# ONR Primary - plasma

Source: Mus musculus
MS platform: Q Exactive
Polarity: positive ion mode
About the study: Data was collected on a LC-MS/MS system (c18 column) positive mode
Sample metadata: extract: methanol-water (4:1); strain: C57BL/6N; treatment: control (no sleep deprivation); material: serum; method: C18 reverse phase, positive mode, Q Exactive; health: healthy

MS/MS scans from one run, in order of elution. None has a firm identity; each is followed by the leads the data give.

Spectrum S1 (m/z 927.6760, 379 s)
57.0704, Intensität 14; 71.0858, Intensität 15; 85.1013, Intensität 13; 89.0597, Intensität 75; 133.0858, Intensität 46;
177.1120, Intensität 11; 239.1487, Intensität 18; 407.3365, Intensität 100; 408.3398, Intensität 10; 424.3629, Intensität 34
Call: By mass alone: 89.0597 C4H9O2+, 85.1013 C6H13+, 71.0858 C5H11+, 57.0704 C4H9+.

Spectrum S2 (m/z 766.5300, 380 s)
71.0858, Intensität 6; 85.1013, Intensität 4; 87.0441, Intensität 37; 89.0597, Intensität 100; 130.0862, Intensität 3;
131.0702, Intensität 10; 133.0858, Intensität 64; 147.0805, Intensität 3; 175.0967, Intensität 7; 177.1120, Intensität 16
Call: [M+NH4]+ of C39H72O13; best candidate, uncertain: CCCCCCCCCc1ccc(OCCOCCOCCOCCOCCOCCOCCOCCOCCOCCOCCOCCO)cc1.
Peaks:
177.1120: C8H17O4+
175.0967: C8H15O4+
131.0702: C6H11O3+
89.0597: C4H9O2+
87.0441: C4H7O2+
71.0858: C5H11+
Structure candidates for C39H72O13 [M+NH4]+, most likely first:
CCCCCCCCCc1ccc(OCCOCCOCCOCCOCCOCCOCCOCCOCCOCCOCCOCCO)cc1 (54%)
not listed (46%)

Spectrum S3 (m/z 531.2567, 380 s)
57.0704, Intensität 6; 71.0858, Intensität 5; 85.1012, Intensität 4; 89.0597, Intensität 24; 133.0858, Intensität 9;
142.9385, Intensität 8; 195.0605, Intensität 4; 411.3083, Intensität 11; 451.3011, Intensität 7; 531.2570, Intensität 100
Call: Neutral losses: SO3 to 451.3011. By mass alone: 89.0597 C4H9O2+, 85.1012 C6H13+, 71.0858 C5H11+, 57.0704 C4H9+.

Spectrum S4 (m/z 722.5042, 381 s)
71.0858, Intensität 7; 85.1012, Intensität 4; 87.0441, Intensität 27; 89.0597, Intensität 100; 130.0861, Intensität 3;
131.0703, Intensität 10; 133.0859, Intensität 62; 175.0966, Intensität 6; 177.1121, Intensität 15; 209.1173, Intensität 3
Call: Likely formula C37H68O12 ([M+NH4]+, ion C37H72NO12+).
Peaks:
177.1121: C8H17O4+
175.0966: C8H15O4+
131.0703: C6H11O3+
89.0597: C4H9O2+
87.0441: C4H7O2+
85.1012: C6H13+
71.0858: C5H11+
Structure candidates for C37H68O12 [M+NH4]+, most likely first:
CCCCCCCCCc1ccc(OCCOCCOCCOCCOCCOCCOCCOCCOCCOCCOCCO)cc1 (50%)
not listed (50%)

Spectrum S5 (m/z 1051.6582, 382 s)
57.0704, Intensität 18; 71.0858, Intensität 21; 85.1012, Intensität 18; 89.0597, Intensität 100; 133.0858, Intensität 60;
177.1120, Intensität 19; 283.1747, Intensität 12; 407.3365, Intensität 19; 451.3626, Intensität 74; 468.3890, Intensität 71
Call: By mass alone: 89.0597 C4H9O2+, 85.1012 C6H13+, 71.0858 C5H11+, 57.0704 C4H9+.

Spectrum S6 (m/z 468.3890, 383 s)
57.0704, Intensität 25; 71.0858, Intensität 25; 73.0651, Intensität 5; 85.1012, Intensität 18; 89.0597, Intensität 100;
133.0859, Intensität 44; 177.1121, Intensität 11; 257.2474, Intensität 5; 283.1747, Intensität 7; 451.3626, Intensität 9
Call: Tentatively Hexaethylene glycol monododecyl ether, CCCCCCCCCCCCOCCOCCOCCOCCOCCOCCO or a related isomer (C24H50O7, [M+NH4]+). Class: Organooxygen compounds.
Peaks:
451.3626: C24H51O7+
283.1747: C12H27O7+
257.2474: C16H33O2+
85.1012: C6H13+
73.0651: C4H9O+
71.0858: C5H11+
57.0704: C4H9+
Structure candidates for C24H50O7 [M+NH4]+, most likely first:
Hexaethylene glycol monododecyl ether, CCCCCCCCCCCCOCCOCCOCCOCCOCCOCCO (57%)
not listed (43%)

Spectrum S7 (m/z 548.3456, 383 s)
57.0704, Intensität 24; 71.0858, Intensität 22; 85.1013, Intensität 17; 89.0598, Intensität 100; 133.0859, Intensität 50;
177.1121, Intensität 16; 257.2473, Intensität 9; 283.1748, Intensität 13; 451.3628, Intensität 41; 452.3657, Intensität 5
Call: Tentatively CCCCCCCCCCCCOCCOCCOCCOCCOCCOCCOS(=O)(=O)O or a related isomer (C24H50O10S, [M+NH4]+).
Peaks:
451.3628: C24H51O7+
283.1748: C12H27O7+
257.2473: C16H33O2+
177.1121: C8H17O4+
89.0598: C4H9O2+
85.1013: C6H13+
71.0858: C5H11+
57.0704: C4H9+
Structure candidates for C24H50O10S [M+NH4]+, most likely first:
CCCCCCCCCCCCOCCOCCOCCOCCOCCOCCOS(=O)(=O)O (59%)
not listed (41%)

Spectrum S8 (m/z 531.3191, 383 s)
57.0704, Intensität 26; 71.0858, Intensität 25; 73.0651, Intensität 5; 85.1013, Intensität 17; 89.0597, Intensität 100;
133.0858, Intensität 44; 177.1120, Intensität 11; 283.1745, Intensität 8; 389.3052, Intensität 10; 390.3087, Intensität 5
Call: Tentatively CCCCCCCCCCCCOCCOCCOCCOCCOCCOCCOS(=O)(=O)O or a related isomer (C24H50O10S, [M+H]+).
Peaks:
283.1745: C12H27O7+
177.1120: C8H17O4+
89.0597: C4H9O2+
85.1013: C6H13+
73.0651: C4H9O+
71.0858: C5H11+
57.0704: C4H9+
Structure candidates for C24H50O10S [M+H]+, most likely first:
CCCCCCCCCCCCOCCOCCOCCOCCOCCOCCOS(=O)(=O)O (56%)
not listed (44%)

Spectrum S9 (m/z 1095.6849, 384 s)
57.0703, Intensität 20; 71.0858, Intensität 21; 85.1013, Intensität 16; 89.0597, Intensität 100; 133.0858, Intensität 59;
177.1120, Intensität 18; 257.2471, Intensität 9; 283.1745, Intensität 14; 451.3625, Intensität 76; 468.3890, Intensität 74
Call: By mass alone: 89.0597 C4H9O2+, 85.1013 C6H13+, 71.0858 C5H11+, 57.0703 C4H9+.

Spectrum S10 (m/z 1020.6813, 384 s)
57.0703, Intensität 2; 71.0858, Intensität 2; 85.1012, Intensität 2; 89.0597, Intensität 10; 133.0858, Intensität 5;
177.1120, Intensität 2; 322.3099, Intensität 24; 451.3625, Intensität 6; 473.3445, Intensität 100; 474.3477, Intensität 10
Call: By mass alone: 89.0597 C4H9O2+.

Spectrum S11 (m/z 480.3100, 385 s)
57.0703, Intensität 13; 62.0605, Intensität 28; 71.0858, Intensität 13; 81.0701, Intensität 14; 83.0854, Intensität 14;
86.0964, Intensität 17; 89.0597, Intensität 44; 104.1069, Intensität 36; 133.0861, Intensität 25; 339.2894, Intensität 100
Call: Ion formula probably C23H47NO7P+. A better scan would help confirm this.
Peaks:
339.2894: C21H39O3+
104.1069: C5H14NO+
89.0597: C4H9O2+
86.0964: C5H12N+
83.0854: C6H11+
81.0701: C6H9+
71.0858: C5H11+
62.0605: C2H8NO+
57.0703: C4H9+

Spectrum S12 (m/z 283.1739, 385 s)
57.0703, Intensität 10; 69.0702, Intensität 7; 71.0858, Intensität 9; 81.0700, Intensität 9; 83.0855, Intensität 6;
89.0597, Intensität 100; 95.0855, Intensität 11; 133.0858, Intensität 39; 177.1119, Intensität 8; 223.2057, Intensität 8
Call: Ion formula probably C12H27O7+. May be an in-source fragment.
Peaks:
177.1119: C8H17O4+
95.0855: C7H11+
89.0597: C4H9O2+
83.0855: C6H11+
81.0700: C6H9+
71.0858: C5H11+
69.0702: C5H9+
57.0703: C4H9+

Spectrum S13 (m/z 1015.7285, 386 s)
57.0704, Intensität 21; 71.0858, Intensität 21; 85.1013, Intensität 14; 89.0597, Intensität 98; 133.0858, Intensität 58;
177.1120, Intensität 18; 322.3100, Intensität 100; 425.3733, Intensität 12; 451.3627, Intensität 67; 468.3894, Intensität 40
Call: By mass alone: 89.0597 C4H9O2+, 85.1013 C6H13+, 71.0858 C5H11+, 57.0704 C4H9+.

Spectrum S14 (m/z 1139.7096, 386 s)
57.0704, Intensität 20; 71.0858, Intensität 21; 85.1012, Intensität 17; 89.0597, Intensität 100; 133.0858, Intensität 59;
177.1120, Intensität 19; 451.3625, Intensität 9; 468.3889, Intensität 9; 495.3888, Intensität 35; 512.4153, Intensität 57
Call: By mass alone: 89.0597 C4H9O2+, 85.1012 C6H13+, 71.0858 C5H11+, 57.0704 C4H9+.

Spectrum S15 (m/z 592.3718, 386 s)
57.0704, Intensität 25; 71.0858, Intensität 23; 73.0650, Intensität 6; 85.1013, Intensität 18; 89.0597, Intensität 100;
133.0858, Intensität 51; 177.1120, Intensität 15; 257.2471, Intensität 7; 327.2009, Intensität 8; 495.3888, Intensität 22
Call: Tentatively CCCCCCCCCCCCOCCOCCOCCOCCOCCOCCOCCOS(=O)(=O)O or a related isomer (C26H54O11S, [M+NH4]+).
Peaks:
495.3888: C26H55O8+
327.2009: C14H31O8+
257.2471: C16H33O2+
177.1120: C8H17O4+
89.0597: C4H9O2+
85.1013: C6H13+
73.0650: C4H9O+
71.0858: C5H11+
57.0704: C4H9+
Structure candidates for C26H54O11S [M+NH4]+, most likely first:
CCCCCCCCCCCCOCCOCCOCCOCCOCCOCCOCCOS(=O)(=O)O (56%)
not listed (44%)
